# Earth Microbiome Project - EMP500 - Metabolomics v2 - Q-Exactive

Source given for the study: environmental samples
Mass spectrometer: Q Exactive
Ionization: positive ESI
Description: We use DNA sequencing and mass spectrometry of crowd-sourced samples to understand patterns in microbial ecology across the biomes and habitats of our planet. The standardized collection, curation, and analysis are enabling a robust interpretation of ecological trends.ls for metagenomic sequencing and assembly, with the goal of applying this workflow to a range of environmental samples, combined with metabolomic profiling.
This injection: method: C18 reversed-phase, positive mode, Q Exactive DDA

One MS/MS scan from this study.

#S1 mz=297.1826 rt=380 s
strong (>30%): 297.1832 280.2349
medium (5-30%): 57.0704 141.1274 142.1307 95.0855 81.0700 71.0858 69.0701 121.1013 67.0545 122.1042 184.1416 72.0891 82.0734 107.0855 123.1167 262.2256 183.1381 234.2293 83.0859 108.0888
The ion is C18H26NaO2+. Another ion of the same compound would help confirm this. Confidence 0.98.
Peak formulas, by exact mass: 297.1832 C18H26NaO2+ precursor; 183.1381 C11H19O2+; 141.1274 C9H17O+; 123.1167 C9H15+; 121.1013 C9H13+; 107.0855 C8H11+; 95.0855 C7H11+; 83.0859 C6H11+; 81.0700 C6H9+; 71.0858 C5H11+; 69.0701 C5H9+; 67.0545 C5H7+; 57.0704 C4H9+
